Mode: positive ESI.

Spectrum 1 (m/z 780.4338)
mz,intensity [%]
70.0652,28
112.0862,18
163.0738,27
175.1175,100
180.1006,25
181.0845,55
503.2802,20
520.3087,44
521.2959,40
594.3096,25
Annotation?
[M+H]+ of C38H61N5O12; a weak lead is 13-des-O-methylonnamide A, C=C1CC(OC)(C(O)C(=O)NC2OCOC3C2OC(CC(O)CCCC=CC=CC=CC(=O)NC(CCCNC(=N)N)C(=O)O)C(C)(C)C3O)OC(C)C1C or something close to it. Estimated probability 0.51. Eluted at 10.7 min.
Peak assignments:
  70.0652: C4H8N+
  112.0862: C5H10N3+
  163.0738: C10H11O2+
  175.1175: C6H15N4O2+
  180.1006: C10H14NO2+
  181.0845: C10H13O3+
  594.3096: C28H44N5O9+
Chance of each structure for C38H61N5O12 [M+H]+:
  13-des-O-methylonnamide A, C=C1CC(OC)(C(O)C(=O)NC2OCOC3C2OC(CC(O)CCCC=CC=CC=CC(=O)NC(CCCNC(=N)N)C(=O)O)C(C)(C)C3O)OC(C)C1C: 5%
  icadamide C, C=C1CC(OC)(C(O)C(=O)NC2OCOC3C2OC(CC(C=CCC=CC=CC(=O)NC(CCCNC(=N)N)C(=O)O)OC)C(C)(C)C3OC)OC(C)C1C: 4%
  pseudoonnamide A, C=C1CC(O)(C(O)C(=O)NC2OCOC3C2OC(CC(O)CCCC=CC=CC=CC(=O)NC(CCCNC(=N)N)C(=O)O)C(C)(C)C3OC)OC(C)C1C: 3%
  not listed: 88%

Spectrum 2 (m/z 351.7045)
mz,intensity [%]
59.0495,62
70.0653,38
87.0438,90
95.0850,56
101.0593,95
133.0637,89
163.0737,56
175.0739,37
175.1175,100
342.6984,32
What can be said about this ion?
Fragments with one fitting formula: 101.0593 C5H9O2+, 95.0850 C7H11+, 87.0438 C4H7O2+, 70.0653 C4H8N+, 59.0495 C3H7O+. Eluted at 11.1 min.

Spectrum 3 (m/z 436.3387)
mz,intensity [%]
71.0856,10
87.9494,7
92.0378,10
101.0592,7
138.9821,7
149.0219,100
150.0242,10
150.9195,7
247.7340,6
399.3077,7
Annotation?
Likely formula C26H42O4 ([M+NH4]+, ion C26H46NO4+). This scan alone may not settle the call. Estimated probability 0.90. Eluted at 11.5 min.
Peak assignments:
  71.0856: C5H11+
  101.0592: C5H9O2+
  149.0219: C8H5O3+

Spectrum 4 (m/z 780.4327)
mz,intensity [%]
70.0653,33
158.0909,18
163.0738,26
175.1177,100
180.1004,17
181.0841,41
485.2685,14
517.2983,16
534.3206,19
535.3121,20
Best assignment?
[M+H]+ of C38H61N5O12; a weak lead is 13-des-O-methylonnamide A, C=C1CC(OC)(C(O)C(=O)NC2OCOC3C2OC(CC(O)CCCC=CC=CC=CC(=O)NC(CCCNC(=N)N)C(=O)O)C(C)(C)C3O)OC(C)C1C or something close to it. Likely class: Carboxylic acids and derivatives. Estimated probability 0.52. Eluted at 11.5 min.
Peak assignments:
  70.0653: C4H8N+
  158.0909: C6H12N3O2+
  163.0738: C10H11O2+
  175.1177: C6H15N4O2+
  180.1004: C10H14NO2+
  181.0841: C10H13O3+
  485.2685: C20H41N2O11+
  534.3206: C21H48N3O12+
  535.3121: C29H45NO8+•
Chance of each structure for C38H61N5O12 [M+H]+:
  pseudoonnamide A, C=C1CC(O)(C(O)C(=O)NC2OCOC3C2OC(CC(O)CCCC=CC=CC=CC(=O)NC(CCCNC(=N)N)C(=O)O)C(C)(C)C3OC)OC(C)C1C: 19%
  13-des-O-methylonnamide A, C=C1CC(OC)(C(O)C(=O)NC2OCOC3C2OC(CC(O)CCCC=CC=CC=CC(=O)NC(CCCNC(=N)N)C(=O)O)C(C)(C)C3O)OC(C)C1C: 10%
  icadamide C, C=C1CC(OC)(C(O)C(=O)NC2OCOC3C2OC(CC(C=CCC=CC=CC(=O)NC(CCCNC(=N)N)C(=O)O)OC)C(C)(C)C3OC)OC(C)C1C: 9%
  not listed: 62%

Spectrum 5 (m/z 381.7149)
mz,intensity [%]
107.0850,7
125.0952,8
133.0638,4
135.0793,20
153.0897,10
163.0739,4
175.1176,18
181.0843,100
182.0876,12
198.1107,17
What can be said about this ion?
Fragments with one fitting formula: 125.0952 C8H13O+, 107.0850 C8H11+. Eluted at 11.7 min.

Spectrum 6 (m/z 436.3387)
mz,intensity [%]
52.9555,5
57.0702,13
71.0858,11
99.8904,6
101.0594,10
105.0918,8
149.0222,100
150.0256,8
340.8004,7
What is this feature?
Likely Diisononyl phthalate, CC(C)CCCCCCOC(=O)c1ccccc1C(=O)OCCCCCCC(C)C or a close isomer (C26H42O4, [M+NH4]+). Likely class: Benzene and substituted derivatives. Estimated probability 0.85. Eluted at 12.5 min.
Peak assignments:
  57.0702: C4H9+
  71.0858: C5H11+
  101.0594: C5H9O2+
  149.0222: C8H5O3+
Chance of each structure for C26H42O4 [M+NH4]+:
  Diisononyl phthalate, CC(C)CCCCCCOC(=O)c1ccccc1C(=O)OCCCCCCC(C)C: 39%
  Bis(3,5,5-trimethylhexyl) phthalate, CC(CCOC(=O)c1ccccc1C(=O)OCCC(C)CC(C)(C)C)CC(C)(C)C: 6%
  Dinonyl phthalate, CCCCCCCCCOC(=O)c1ccccc1C(=O)OCCCCCCCCC: 4%
  not listed: 51%

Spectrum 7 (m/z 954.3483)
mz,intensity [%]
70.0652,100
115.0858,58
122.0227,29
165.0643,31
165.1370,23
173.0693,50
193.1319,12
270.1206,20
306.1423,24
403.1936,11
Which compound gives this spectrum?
Fragments with one fitting formula: 165.1370 C10H17N2+, 115.0858 C5H11N2O+, 70.0652 C4H8N+. Eluted at 12.6 min.

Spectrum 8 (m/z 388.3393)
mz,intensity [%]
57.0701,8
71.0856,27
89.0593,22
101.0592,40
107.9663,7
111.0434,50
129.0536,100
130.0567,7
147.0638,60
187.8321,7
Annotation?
Composition C22H46NO4+; not identified further. Likely class: Fatty Acyls. This scan alone may not settle the call. Estimated probability 0.98. Eluted at 12.9 min.
Peak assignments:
  57.0701: C4H9+
  71.0856: C5H11+
  101.0592: C5H9O2+
  111.0434: C6H7O2+
  129.0536: C6H9O3+
  147.0638: C6H11O4+

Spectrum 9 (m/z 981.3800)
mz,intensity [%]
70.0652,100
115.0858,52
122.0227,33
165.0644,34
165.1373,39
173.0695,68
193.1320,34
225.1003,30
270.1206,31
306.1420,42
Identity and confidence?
Fragments with one fitting formula: 165.1373 C10H17N2+, 115.0858 C5H11N2O+, 70.0652 C4H8N+. Eluted at 13.3 min.

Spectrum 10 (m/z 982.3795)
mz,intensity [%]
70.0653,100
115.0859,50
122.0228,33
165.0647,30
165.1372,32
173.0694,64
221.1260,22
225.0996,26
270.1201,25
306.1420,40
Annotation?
Fragments with one fitting formula: 165.1372 C10H17N2+, 115.0859 C5H11N2O+, 70.0653 C4H8N+. Eluted at 13.3 min.

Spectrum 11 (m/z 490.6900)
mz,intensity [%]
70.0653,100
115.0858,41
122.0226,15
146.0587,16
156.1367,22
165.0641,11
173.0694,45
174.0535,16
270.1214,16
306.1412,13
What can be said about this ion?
Fragments with one fitting formula: 115.0858 C5H11N2O+, 70.0653 C4H8N+. Eluted at 13.3 min.

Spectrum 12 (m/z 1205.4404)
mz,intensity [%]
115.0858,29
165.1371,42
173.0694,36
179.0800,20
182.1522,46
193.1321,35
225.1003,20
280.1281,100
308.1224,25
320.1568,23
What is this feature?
Fragments with one fitting formula: 165.1371 C10H17N2+, 115.0858 C5H11N2O+. Eluted at 13.3 min.

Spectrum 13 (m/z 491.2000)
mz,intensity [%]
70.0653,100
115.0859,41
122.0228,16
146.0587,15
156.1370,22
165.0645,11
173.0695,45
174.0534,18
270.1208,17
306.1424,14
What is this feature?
Fragments with one fitting formula: 115.0859 C5H11N2O+, 70.0653 C4H8N+. Eluted at 13.3 min.

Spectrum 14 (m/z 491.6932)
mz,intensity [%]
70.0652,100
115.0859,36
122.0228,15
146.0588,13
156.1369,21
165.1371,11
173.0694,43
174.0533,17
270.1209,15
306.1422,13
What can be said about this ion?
Fragments with one fitting formula: 165.1371 C10H17N2+, 115.0859 C5H11N2O+, 70.0652 C4H8N+. Eluted at 13.3 min.

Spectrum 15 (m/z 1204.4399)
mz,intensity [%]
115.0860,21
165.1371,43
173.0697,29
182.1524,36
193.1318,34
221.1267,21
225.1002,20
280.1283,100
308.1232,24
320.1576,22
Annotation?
Fragments with one fitting formula: 165.1371 C10H17N2+, 115.0860 C5H11N2O+. Eluted at 13.3 min.

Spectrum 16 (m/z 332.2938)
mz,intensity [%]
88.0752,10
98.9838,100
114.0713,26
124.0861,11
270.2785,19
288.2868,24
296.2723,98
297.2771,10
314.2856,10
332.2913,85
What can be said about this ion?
Losses from the precursor: 2 H2O to 296.2723. Fragments with one fitting formula: 124.0861 C6H10N3+, 88.0752 C4H10NO+. Eluted at 13.4 min.

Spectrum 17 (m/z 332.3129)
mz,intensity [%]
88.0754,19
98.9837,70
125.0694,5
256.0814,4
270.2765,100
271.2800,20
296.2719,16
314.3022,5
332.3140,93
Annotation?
Tentative composition C19H42NO3+. Estimated probability 0.53. Eluted at 13.4 min.
Peak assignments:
  88.0754: C4H10NO+
  270.2765: C17H36NO+
  314.3022: C19H40NO2+
  332.3140: C19H42NO3+ precursor

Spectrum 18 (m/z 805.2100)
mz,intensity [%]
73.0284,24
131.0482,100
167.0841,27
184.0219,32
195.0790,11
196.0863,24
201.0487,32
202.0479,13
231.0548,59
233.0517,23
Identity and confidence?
Fragments with one fitting formula: 73.0284 C3H5O2+. Eluted at 13.5 min.

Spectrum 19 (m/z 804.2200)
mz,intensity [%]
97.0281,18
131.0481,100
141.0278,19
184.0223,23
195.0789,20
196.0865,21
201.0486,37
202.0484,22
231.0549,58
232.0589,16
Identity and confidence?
Fragments with one fitting formula: 141.0278 C5H5N2O3+, 97.0281 C5H5O2+. Eluted at 13.5 min.

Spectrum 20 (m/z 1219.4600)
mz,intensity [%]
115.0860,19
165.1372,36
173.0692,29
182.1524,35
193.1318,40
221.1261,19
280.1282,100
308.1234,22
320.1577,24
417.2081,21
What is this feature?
Fragments with one fitting formula: 165.1372 C10H17N2+, 115.0860 C5H11N2O+. Eluted at 13.7 min.

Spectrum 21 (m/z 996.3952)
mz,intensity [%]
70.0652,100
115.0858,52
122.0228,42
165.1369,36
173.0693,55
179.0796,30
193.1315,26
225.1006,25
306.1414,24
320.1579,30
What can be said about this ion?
Fragments with one fitting formula: 165.1369 C10H17N2+, 115.0858 C5H11N2O+, 70.0652 C4H8N+. Eluted at 13.7 min.

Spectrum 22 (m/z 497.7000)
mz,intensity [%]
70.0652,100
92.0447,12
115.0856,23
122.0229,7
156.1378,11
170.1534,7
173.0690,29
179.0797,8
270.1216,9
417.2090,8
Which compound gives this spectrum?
Fragments with one fitting formula: 170.1534 C10H20NO+, 156.1378 C9H18NO+, 115.0856 C5H11N2O+, 70.0652 C4H8N+. Eluted at 13.7 min.

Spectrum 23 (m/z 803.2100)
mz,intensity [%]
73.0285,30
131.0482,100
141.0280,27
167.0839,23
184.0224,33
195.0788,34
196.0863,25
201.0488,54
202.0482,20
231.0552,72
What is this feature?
Fragments with one fitting formula: 141.0280 C5H5N2O3+, 73.0285 C3H5O2+. Eluted at 13.9 min.

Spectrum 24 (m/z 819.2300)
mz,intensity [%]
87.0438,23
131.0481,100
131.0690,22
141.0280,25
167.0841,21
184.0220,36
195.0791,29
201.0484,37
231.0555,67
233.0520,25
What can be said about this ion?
Fragments with one fitting formula: 141.0280 C5H5N2O3+, 87.0438 C4H7O2+. Eluted at 13.9 min.

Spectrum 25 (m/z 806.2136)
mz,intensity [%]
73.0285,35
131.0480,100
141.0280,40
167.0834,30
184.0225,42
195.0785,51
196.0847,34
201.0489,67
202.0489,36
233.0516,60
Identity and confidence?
Fragments with one fitting formula: 141.0280 C5H5N2O3+, 73.0285 C3H5O2+. Eluted at 13.9 min.

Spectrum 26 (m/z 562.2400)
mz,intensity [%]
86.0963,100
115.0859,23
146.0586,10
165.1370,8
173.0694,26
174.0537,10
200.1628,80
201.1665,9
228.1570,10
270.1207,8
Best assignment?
Fragments with one fitting formula: 165.1370 C10H17N2+, 115.0859 C5H11N2O+, 86.0963 C5H12N+. Eluted at 13.9 min.

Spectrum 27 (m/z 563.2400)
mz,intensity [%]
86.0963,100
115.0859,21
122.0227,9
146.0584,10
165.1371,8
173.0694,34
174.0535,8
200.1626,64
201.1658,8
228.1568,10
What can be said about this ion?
Fragments with one fitting formula: 165.1371 C10H17N2+, 115.0859 C5H11N2O+, 86.0963 C5H12N+. Eluted at 14.0 min.

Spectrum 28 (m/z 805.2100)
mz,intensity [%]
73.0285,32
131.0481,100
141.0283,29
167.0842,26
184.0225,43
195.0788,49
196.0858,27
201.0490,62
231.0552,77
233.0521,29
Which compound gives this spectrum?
Fragments with one fitting formula: 141.0283 C5H5N2O3+, 73.0285 C3H5O2+. Eluted at 14.0 min.

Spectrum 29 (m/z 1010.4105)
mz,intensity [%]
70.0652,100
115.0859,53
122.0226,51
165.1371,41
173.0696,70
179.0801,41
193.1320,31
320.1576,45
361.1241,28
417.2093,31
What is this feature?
Fragments with one fitting formula: 165.1371 C10H17N2+, 115.0859 C5H11N2O+, 70.0652 C4H8N+. Eluted at 14.1 min.

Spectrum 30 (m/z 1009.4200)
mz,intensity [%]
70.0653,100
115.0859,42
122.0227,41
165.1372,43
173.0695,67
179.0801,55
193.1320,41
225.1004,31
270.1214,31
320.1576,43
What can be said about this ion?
Fragments with one fitting formula: 165.1372 C10H17N2+, 115.0859 C5H11N2O+, 70.0653 C4H8N+. Eluted at 14.1 min.

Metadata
Organism or sample type: Theonella swinhoei
Acquired on: Q Exactive
Strain: yellow chemotype
Material: whole sponge
Study: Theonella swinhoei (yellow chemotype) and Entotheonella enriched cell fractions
